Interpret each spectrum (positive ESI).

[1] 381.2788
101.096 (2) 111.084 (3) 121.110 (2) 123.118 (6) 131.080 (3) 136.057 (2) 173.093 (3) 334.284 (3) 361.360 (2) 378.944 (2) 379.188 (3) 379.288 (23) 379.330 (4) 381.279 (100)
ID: Best ion formula, uncertain: C24H38NaO2+. This ion alone may not settle the call. tR 11.6 min.

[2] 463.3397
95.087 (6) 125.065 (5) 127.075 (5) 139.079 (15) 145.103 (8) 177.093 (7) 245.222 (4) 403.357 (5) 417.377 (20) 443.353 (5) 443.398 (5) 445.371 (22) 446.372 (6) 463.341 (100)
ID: Low-mass fragments fit 95.087 C7H11+. tR 11.8 min.

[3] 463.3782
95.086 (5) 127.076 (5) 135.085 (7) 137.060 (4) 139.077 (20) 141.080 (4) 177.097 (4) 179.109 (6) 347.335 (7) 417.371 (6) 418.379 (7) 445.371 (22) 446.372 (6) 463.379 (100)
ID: Ion formula C29H51O4+; adduct and structure open. A better scan would help confirm this. tR 11.8 min.

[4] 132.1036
86.097 (100)[C5H12N+] 99.515 (6) 100.508 (11) 121.965 (4) 132.104 (78)[C6H14NO2+ precursor]
ID: C6H14NO2+; most likely C6H13NO2 as [M+H]+. No structure assigned. Estimated probability 0.99. tR 11.8 min.
Candidates for C6H13NO2 [M+H]+, with the chance of each: 0.25 Leucine, CC(C)CC(N)C(=O)O; 0.08 Isoleucine, CCC(C)C(N)C(=O)O; 0.67 not listed

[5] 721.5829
125.001 (5)[C2H6O4P+] 184.075 (100)[C5H15NO4P+] 185.078 (8) 721.586 (23)[C39H82N2O7P+ precursor]
ID: C39H82N2O7P+; most likely C39H81N2O7P as [M+H]+. No structure assigned. A better scan would help confirm this. Estimated probability 0.74. tR 11.9 min.

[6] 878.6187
252.270 (12)[C17H34N+] 264.271 (100)[C18H34N+] 265.276 (12) 282.283 (13)[C18H36NO+] 506.494 (12)[C33H64NO2+] 518.495 (22)[C34H64NO2+] 519.493 (10) 520.502 (7) 536.503 (66)[C34H66NO3+] 537.511 (29) 554.516 (15)[C34H68NO4+] 555.519 (14) 860.602 (25) 861.612 (15)
ID: Tentatively the lipid Hex2Cer 34:1;O3 (C46H87NO14, [M+H]+). Estimated probability 0.86. tR 11.9 min.

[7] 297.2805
83.084 (33) 93.067 (20) 95.085 (45)[C7H11+] 97.102 (18)[C7H13+] 99.080 (19)[C6H11O+] 100.084 (20) 107.087 (18)[C8H11+] 121.104 (24) 143.145 (22)[C9H19O+] 211.141 (18) 232.219 (19) 233.228 (30)[C17H29+] 251.239 (99)[C17H31O+] 297.283 (100)[C19H37O2+ precursor]
ID: Probably FA 17:1 ethyl ester, C19H36O2, as [M+H]+. Estimated probability 0.75. tR 11.9 min.

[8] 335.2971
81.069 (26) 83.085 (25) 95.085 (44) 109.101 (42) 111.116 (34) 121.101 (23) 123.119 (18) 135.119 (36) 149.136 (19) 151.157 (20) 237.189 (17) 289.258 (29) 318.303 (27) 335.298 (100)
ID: Tentatively the lipid FA 20:3 ethyl ester (C22H38O2, [M+H]+). tR 11.9 min.

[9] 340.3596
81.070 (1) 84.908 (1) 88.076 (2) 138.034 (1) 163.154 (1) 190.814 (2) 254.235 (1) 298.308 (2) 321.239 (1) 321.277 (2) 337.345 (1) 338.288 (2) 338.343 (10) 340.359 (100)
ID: Ion formula C22H46NO+; adduct and structure open. A better scan would help confirm this. tR 11.9 min.

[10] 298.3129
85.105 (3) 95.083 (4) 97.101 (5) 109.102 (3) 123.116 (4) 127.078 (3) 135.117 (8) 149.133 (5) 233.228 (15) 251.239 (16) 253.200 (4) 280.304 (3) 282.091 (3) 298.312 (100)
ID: Best ion formula, uncertain: C19H40NO+. A better scan would help confirm this. tR 12.0 min.

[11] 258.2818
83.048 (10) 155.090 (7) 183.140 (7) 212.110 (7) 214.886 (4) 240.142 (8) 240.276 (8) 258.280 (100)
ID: Best ion formula, uncertain: C16H36NO+. A better scan would help confirm this. tR 12.0 min.

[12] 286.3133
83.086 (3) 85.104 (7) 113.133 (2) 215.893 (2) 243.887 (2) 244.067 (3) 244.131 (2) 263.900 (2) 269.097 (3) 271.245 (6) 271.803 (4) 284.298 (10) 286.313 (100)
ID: Best ion formula, uncertain: C18H40NO+. A better scan would help confirm this. tR 12.0 min.

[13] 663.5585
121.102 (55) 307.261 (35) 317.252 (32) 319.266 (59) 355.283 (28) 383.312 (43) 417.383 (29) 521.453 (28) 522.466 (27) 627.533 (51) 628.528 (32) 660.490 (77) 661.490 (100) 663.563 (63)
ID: Low-mass fragments fit 121.102 C9H13+. tR 12.0 min.

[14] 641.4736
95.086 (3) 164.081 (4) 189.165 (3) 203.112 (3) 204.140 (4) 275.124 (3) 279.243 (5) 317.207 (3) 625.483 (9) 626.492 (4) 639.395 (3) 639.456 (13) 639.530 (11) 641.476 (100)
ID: Best ion formula, uncertain: C38H66NaO6+. This ion alone may not settle the call. tR 12.0 min.

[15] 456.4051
118.087 (7)[C5H12NO2+] 123.117 (4)[C9H15+] 142.125 (64)[C8H16NO+] 143.129 (5) 174.152 (21)[C9H20NO2+] 176.161 (4) 283.264 (37)[C18H35O2+] 284.272 (10) 316.289 (6)[C18H38NO3+] 356.316 (4)[C21H42NO3+] 439.227 (3) 453.478 (5) 454.374 (4) 456.406 (100)[C27H54NO4+ precursor]
ID: Best ion formula, uncertain: C27H54NO4+. Estimated probability 0.62. tR 12.1 min.

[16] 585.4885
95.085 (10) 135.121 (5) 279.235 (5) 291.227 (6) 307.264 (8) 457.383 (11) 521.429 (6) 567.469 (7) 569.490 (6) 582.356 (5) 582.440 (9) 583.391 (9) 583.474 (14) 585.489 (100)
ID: Best ion formula, uncertain: C38H65O4+. A better scan would help confirm this. tR 12.1 min.

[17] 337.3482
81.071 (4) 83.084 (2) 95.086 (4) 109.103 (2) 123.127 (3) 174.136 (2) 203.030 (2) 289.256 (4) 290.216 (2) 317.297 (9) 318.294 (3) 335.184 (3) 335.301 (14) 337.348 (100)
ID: Best ion formula, uncertain: C23H45O+. This ion alone may not settle the call. tR 12.1 min.

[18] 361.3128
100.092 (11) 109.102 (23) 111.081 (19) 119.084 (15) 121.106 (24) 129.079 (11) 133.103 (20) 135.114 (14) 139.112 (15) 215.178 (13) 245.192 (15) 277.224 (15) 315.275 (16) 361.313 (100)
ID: Best ion formula, uncertain: C24H41O2+. tR 12.1 min.

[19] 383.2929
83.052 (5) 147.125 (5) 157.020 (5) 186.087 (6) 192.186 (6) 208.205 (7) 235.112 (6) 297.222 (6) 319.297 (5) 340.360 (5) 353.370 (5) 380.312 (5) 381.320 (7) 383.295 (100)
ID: Best ion formula, uncertain: C24H40NaO2+. This ion alone may not settle the call. tR 12.1 min.

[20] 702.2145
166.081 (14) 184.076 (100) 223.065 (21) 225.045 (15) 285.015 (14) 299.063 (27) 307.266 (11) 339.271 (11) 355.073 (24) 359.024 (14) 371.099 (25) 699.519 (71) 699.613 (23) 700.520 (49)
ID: Reads as siloxane background ion. A better scan would help confirm this. Estimated probability 0.93. tR 12.1 min.

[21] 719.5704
125.001 (4)[C2H6O4P+] 184.075 (100)[C5H15NO4P+] 185.080 (6) 538.519 (6) 556.531 (20) 557.537 (6) 717.527 (6) 719.568 (29)[C39H80N2O7P+ precursor]
ID: Tentatively the lipid SM 34:1;O3 (C39H79N2O7P, [M+H]+). Estimated probability 0.70. tR 12.1 min.

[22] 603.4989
109.102 (19)[C8H13+] 121.102 (15)[C9H13+] 277.218 (35)[C18H29O2+] 279.234 (78)[C18H31O2+] 307.267 (41)[C20H35O2+] 417.375 (27)[C28H49O2+] 419.391 (22)[C28H51O2+] 491.414 (17)[C31H55O4+] 585.489 (91)[C38H65O4+] 586.486 (35) 587.501 (22) 600.472 (27) 601.479 (97) 603.499 (100)[C38H67O5+ precursor]
ID: Ion formula C38H67O5+; adduct and structure open. A better scan would help confirm this. Estimated probability 0.92. tR 12.1 min.
Candidates for C38H66O5 [M+H]+, with the chance of each: 0.13 1-(3-hexadecanoyl-2,4,6-trihydroxyphenyl)hexadecan-1-one, CCCCCCCCCCCCCCCC(=O)c1c(O)cc(O)c(C(=O)CCCCCCCCCCCCCCC)c1O; 0.87 not listed

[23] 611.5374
115.087 (50)[C5H11N2O+] 133.100 (8)[C5H13N2O2+] 137.136 (7) 184.074 (10) 237.229 (8) 333.285 (10) 351.301 (28)[C21H39N2O2+] 353.293 (7) 369.316 (32)[C21H41N2O3+] 383.333 (10)[C22H43N2O3+] 608.477 (15) 609.456 (15) 609.494 (12) 611.538 (100)[C36H71N2O5+ precursor]
ID: Tentatively (3-(tetradecanoyloxy)hexadecanoyl)lysine, CCCCCCCCCCCCCC(=O)OC(CCCCCCCCCCCCC)CC(=O)NC(CCCCN)C(=O)O or a related isomer (C36H70N2O5, [M+H]+). Estimated probability 0.58. tR 12.1 min.

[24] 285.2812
97.104 (4) 103.074 (5) 257.250 (100)[C16H33O2+] 258.253 (11) 275.258 (15) 276.265 (4) 285.282 (86)[C18H37O2+ precursor]
ID: Likely ethyl hexadecanoate, CCCCCCCCCCCCCCCC(=O)OCC or a close isomer (C18H36O2, [M+H]+). Likely class: Fatty Acyls. Estimated probability 0.70. tR 12.2 min.
Candidates for C18H36O2 [M+H]+, with the chance of each: 0.70 ethyl hexadecanoate, CCCCCCCCCCCCCCCC(=O)OCC; 0.30 not listed

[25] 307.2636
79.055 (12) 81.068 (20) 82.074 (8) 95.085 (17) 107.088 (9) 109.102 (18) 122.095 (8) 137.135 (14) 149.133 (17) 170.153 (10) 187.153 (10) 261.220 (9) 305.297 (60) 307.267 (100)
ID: Losses from the precursor: C2H6O to 261.220. Low-mass fragments fit 109.102 C8H13+, 107.088 C8H11+, 79.055 C6H7+. tR 12.2 min.

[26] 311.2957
81.069 (8) 83.086 (22)[C6H11+] 95.088 (11) 97.104 (7) 121.102 (8)[C9H13+] 135.120 (13) 136.122 (6) 149.134 (10)[C11H17+] 157.124 (6)[C9H17O2+] 177.166 (7) 247.242 (31) 265.254 (47)[C18H33O+] 266.260 (23) 311.297 (100)[C20H39O2+ precursor]
ID: C20H39O2+; most likely C20H38O2 as [M+H]+. No structure assigned. Likely class: Fatty Acyls. A better scan would help confirm this. Estimated probability 0.76. tR 12.3 min.

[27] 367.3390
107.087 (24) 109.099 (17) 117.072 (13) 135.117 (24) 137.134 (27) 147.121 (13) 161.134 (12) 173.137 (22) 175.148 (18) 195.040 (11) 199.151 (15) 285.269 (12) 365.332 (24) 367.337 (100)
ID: Best ion formula, uncertain: C27H43+. tR 12.4 min.

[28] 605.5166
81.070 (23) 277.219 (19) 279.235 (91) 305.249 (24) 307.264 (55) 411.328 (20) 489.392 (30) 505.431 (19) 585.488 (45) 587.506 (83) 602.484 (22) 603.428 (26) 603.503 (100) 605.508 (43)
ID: Best ion formula, uncertain: C38H69O5+. tR 12.5 min.

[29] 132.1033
86.097 (100)[C5H12N+] 90.050 (5) 121.965 (9) 132.103 (98)[C6H14NO2+ precursor]
ID: C6H14NO2+; most likely C6H13NO2 as [M+H]+. No structure assigned. Likely class: Carboxylic acids and derivatives. Estimated probability 0.90. tR 12.5 min.
Candidates for C6H13NO2 [M+H]+, with the chance of each: 0.30 Isoleucine, CCC(C)C(N)C(=O)O; 0.04 Leucine, CC(C)CC(N)C(=O)O; 0.66 not listed

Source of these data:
Sample origin: Mus musculus
Instrument: maXis
Preparation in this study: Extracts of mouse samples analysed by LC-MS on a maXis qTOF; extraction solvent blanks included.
Sample metadata: model: MUP-uPA; genotype: Cd8a knockout
Project: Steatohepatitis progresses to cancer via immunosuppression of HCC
